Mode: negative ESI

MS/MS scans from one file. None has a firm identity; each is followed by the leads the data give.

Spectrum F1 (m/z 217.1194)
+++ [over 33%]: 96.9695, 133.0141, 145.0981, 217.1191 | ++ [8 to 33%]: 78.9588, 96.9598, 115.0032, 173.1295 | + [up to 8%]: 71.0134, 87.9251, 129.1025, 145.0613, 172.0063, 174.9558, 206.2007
C9H17N2O4-; most likely C9H18N2O4 as [M-H]-. No structure assigned.

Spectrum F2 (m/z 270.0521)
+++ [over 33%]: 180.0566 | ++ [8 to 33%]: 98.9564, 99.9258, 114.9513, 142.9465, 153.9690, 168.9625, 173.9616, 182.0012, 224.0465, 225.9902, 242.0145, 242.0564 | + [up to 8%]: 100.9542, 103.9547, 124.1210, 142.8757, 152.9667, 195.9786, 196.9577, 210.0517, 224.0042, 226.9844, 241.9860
Ion formula probably C13H8N3O4-.
Assigned peaks: 242.0564 C12H8N3O3-; 180.0566 C11H6N3-

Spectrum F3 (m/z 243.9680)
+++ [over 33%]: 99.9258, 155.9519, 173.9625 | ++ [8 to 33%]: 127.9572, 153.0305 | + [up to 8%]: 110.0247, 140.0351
Likely inorganic or metal-containing ion.

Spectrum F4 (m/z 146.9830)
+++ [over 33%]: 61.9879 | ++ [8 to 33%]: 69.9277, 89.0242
Likely inorganic or metal-containing ion.

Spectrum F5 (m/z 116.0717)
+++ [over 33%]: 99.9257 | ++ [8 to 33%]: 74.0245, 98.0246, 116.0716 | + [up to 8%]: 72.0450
Ion formula C5H10NO2-; adduct and structure open. Much of the strong signal is not assigned to this ion.

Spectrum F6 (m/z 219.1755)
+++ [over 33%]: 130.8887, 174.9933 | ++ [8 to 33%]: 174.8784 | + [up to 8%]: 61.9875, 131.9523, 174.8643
C15H23O-; most likely C15H24O as [M-H]-. No structure assigned. Much of the strong signal is not assigned to this ion.

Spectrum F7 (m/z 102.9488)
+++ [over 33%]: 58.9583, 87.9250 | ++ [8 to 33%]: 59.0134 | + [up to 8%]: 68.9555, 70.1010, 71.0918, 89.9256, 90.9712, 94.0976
Likely inorganic or metal-containing ion.

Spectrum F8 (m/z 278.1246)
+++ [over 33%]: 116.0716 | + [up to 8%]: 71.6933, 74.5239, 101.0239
C11H20NO7-; most likely C11H21NO7 as [M-H]-. No structure assigned.
Assigned peaks: 116.0716 C5H10NO2-; 101.0239 C4H5O3-
Ranked candidates for C11H21NO7 [M-H]-: CC(C)C(NCC(=O)C(O)C(O)C(O)CO)C(=O)O (0.27); other (0.73)

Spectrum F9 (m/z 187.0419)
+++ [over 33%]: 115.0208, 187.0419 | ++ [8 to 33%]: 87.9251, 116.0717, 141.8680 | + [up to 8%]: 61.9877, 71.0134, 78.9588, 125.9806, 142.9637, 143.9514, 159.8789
Formula: undetermined. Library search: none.

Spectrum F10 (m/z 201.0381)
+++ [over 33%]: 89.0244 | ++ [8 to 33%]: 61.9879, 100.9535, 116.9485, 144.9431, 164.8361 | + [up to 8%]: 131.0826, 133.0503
Formula: undetermined. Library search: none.

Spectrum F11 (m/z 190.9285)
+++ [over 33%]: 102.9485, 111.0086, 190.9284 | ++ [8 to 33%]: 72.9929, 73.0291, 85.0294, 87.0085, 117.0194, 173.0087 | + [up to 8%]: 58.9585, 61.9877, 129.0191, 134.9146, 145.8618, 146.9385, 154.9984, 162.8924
Likely inorganic or metal-containing ion.

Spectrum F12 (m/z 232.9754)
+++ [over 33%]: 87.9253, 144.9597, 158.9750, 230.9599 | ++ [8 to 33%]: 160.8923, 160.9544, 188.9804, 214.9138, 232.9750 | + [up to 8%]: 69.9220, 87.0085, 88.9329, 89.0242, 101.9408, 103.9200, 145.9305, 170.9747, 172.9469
Likely inorganic or metal-containing ion.

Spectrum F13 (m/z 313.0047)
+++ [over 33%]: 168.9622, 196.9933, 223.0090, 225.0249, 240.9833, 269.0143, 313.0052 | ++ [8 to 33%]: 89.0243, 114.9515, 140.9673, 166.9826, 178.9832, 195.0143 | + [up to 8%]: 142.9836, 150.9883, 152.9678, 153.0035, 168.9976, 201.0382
Neutral losses: CO2 to 269.0143. Formula: undetermined. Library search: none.

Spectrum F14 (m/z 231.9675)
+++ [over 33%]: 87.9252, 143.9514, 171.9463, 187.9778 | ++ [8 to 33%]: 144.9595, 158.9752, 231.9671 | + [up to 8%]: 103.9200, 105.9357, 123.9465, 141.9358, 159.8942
Likely inorganic or metal-containing ion.

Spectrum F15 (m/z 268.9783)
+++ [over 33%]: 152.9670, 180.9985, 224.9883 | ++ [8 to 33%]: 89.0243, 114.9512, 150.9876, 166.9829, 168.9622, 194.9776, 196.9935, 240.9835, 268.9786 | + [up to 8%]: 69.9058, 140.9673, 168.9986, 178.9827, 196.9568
Likely inorganic or metal-containing ion.

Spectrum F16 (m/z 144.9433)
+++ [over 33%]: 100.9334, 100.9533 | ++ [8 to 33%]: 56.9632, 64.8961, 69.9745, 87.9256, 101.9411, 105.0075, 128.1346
Likely inorganic or metal-containing ion.
